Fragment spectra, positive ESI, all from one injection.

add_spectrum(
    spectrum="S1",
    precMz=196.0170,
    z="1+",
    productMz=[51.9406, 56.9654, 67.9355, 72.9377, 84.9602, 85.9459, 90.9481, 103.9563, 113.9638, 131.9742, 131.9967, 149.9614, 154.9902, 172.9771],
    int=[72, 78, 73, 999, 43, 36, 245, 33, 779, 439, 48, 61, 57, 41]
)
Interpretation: Likely inorganic or metal-containing ion. (p = 0.80). Observed at 508 s.

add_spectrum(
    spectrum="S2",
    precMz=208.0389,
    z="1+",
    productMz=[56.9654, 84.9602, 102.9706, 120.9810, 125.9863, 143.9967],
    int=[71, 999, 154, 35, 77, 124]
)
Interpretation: Likely inorganic or metal-containing ion. (p = 0.80). Observed at 509 s.

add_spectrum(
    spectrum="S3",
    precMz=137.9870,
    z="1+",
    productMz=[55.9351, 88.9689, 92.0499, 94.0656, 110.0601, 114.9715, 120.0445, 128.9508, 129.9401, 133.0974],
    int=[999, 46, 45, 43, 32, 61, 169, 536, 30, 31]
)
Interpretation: Likely inorganic or metal-containing ion. (p = 0.80). Observed at 510 s.

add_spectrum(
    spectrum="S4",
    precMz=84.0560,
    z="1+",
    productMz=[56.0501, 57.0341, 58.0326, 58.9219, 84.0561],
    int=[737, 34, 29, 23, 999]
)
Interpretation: C3H6N3+; most likely C3H5N3 as [M+H]+. No structure assigned. Observed at 510 s.

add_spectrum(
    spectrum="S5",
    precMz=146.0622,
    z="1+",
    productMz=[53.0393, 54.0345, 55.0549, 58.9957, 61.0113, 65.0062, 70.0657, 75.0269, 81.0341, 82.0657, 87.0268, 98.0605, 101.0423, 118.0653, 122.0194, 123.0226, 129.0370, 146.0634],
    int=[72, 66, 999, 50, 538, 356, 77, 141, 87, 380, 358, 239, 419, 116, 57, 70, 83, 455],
    ann=["C4H5+ (C2H7NOS lost)", "C3H4N+ (C3H8OS lost)", "C4H7+ (C2H5NOS lost)", "C2H3S+ (C4H9NO lost)", "C2H5S+ (C4H7NO lost)", "CH5OS+ (C5H7N lost)", "C4H8N+ (C2H4OS lost)", "C3H7S+ (C3H5NO lost)", "C5H5O+ (CH7NS lost)", "C5H8N+ (CH4OS lost)", "C4H7S+ (C2H5NO lost)", "C5H8NO+ (CH4S lost)", "C5H9S+ (CH3NO lost)", "", "", "", "C6H9OS+ (NH3 lost)", "C6H12NOS+ (precursor)"]
)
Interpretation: C6H12NOS+; most likely C6H11NOS as [M+H]+. No structure assigned. (p = 0.85). Observed at 511 s.

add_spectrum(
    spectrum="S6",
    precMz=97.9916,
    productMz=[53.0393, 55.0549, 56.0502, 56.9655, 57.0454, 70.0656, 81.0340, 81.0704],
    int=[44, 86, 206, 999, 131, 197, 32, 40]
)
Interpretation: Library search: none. Formula: undetermined. Observed at 517 s.

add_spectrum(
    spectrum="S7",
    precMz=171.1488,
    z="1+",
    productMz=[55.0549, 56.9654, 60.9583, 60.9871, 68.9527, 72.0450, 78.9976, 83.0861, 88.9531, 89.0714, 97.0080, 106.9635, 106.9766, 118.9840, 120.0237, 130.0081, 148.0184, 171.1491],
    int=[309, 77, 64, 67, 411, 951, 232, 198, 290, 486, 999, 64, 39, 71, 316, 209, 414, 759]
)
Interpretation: Ion formula C9H19N2O+; adduct and structure open. Much of the strong signal is not assigned to this ion. Observed at 518 s.

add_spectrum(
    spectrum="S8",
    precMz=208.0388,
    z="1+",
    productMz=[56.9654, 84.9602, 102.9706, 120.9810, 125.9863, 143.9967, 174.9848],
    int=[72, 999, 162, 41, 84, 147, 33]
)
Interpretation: Likely inorganic or metal-containing ion. (p = 0.80). Observed at 520 s.

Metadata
Species: Arabidopsis thaliana
Acquired on: Q Exactive
Preparation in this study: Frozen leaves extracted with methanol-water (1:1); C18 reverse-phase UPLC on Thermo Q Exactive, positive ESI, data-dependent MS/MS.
This injection: material: leaves; method: C18 reverse phase, positive ESI, Q Exactive; extract: methanol-water (1:1); genotype: sulfotransferase 2a mutant; setting: far-red enriched light; time: 6 h after wounding; treatment: wounding
Dataset: Athaliana WT mutant 0-6h positive mode
